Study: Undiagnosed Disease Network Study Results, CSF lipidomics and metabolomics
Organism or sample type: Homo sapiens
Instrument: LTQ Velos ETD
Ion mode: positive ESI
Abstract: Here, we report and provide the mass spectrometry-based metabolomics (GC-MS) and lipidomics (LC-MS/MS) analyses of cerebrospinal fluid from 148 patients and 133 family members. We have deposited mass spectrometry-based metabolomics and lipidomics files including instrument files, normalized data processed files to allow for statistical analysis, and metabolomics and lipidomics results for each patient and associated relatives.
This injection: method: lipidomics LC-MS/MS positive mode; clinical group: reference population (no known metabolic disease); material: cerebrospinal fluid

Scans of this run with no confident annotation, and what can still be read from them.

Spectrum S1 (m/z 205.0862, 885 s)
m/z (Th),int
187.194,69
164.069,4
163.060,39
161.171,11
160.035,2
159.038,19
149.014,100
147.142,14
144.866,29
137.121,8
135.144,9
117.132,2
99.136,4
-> Ion formula probably C12H13O3+. This scan alone may not settle the call. Much of the strong signal is not assigned to this ion.

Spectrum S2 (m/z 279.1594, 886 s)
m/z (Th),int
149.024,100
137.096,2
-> C16H23O4+; most likely C16H22O4 as [M+H]+. No structure assigned. Confidence 0.89.
Peak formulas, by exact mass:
  149.024: C8H5O3+
Structure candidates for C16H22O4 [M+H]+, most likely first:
  0.30 Dibutyl phthalate, CCCCOC(=O)c1ccccc1C(=O)OCCCC
  0.05 Diisobutyl phthalate, CC(C)COC(=O)c1ccccc1C(=O)OCC(C)C
  0.05 Octyl hydrogen phthalate, CCCCCCCCOC(=O)c1ccccc1C(=O)O
  0.60 other

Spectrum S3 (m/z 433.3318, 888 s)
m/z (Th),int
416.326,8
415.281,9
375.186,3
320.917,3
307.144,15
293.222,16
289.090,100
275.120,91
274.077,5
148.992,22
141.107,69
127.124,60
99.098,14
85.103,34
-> Ion formula probably C27H45O4+. This scan alone may not settle the call. Much of the strong signal is not assigned to this ion.

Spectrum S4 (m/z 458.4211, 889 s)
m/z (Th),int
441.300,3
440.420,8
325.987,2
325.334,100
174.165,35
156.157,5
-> Ion formula probably C27H56NO4+. This scan alone may not settle the call. Confidence 0.86.

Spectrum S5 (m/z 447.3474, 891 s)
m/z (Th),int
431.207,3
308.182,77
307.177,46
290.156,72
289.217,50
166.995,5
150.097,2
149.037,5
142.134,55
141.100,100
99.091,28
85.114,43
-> Ion formula probably C28H47O4+. Much of the strong signal is not assigned to this ion.

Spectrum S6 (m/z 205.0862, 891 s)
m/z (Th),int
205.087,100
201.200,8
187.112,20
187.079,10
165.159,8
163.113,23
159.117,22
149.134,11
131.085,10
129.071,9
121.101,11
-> Ion formula probably C12H13O3+.

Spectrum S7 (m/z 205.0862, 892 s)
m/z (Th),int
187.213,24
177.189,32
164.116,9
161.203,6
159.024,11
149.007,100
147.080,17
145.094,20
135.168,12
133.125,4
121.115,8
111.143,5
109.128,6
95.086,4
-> Ion formula probably C12H13O3+. This scan alone may not settle the call. Much of the strong signal is not assigned to this ion.

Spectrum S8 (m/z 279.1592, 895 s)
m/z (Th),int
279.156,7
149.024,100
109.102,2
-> Tentatively Dibutyl phthalate, CCCCOC(=O)c1ccccc1C(=O)OCCCC or a related isomer (C16H22O4, [M+H]+). Likely class: Benzene and substituted derivatives. Confidence 0.52.
Peak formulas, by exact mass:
  149.024: C8H5O3+
  279.156: C16H23O4+ precursor
Structure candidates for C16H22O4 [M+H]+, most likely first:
  0.52 Dibutyl phthalate, CCCCOC(=O)c1ccccc1C(=O)OCCCC
  0.08 Diisobutyl phthalate, CC(C)COC(=O)c1ccccc1C(=O)OCC(C)C
  0.05 Octyl hydrogen phthalate, CCCCCCCCOC(=O)c1ccccc1C(=O)O
  0.35 other

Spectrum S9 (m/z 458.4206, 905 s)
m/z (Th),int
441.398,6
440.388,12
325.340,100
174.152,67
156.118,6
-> Ion formula probably C27H56NO4+. This scan alone may not settle the call.

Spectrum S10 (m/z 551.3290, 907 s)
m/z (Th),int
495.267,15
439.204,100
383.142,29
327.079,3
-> Tentatively bis(2,4-ditert-butylphenyl) phenyl phosphate, CC(C)(C)c1ccc(OP(=O)(Oc2ccccc2)Oc2ccc(C(C)(C)C)cc2C(C)(C)C)c(C(C)(C)C)c1 (C34H47O4P, [M+H]+). Likely class: Organic phosphoric acids and derivatives. Confidence 0.55.
Peak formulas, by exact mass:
  383.142: C22H24O4P+
  439.204: C26H32O4P+
  495.267: C30H40O4P+ (C4H8 lost)
Structure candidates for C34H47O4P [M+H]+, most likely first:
  0.55 bis(2,4-ditert-butylphenyl) phenyl phosphate, CC(C)(C)c1ccc(OP(=O)(Oc2ccccc2)Oc2ccc(C(C)(C)C)cc2C(C)(C)C)c(C(C)(C)C)c1
  0.45 other

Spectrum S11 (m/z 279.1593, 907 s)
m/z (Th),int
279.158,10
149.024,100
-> C16H23O4+; most likely C16H22O4 as [M+H]+. No structure assigned. Likely class: Benzene and substituted derivatives. Confidence 0.83.
Peak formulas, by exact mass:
  149.024: C8H5O3+
  279.158: C16H23O4+ precursor
Structure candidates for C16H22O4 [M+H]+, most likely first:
  0.34 Dibutyl phthalate, CCCCOC(=O)c1ccccc1C(=O)OCCCC
  0.05 Diisobutyl phthalate, CC(C)COC(=O)c1ccccc1C(=O)OCC(C)C
  0.04 Octyl hydrogen phthalate, CCCCCCCCOC(=O)c1ccccc1C(=O)O
  0.57 other

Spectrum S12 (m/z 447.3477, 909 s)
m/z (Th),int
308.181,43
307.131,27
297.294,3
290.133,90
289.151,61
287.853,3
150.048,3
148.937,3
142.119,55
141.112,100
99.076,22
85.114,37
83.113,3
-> Ion formula probably C28H47O4+. This scan alone may not settle the call. Much of the strong signal is not assigned to this ion.

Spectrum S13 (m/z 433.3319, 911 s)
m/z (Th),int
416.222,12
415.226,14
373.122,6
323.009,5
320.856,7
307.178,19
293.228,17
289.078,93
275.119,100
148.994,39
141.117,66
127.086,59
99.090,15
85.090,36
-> Ion formula probably C27H45O4+. This scan alone may not settle the call. Much of the strong signal is not assigned to this ion.

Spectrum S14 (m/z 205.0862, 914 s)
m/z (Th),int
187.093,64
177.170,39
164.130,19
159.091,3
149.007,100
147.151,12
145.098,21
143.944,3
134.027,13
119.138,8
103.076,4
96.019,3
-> Ion formula probably C12H13O3+. This scan alone may not settle the call. Much of the strong signal is not assigned to this ion.

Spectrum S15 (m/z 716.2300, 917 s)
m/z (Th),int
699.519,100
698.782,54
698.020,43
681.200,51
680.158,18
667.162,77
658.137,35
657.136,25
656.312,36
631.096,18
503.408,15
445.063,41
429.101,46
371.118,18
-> Reads as siloxane background ion. This scan alone may not settle the call. Confidence 0.93.
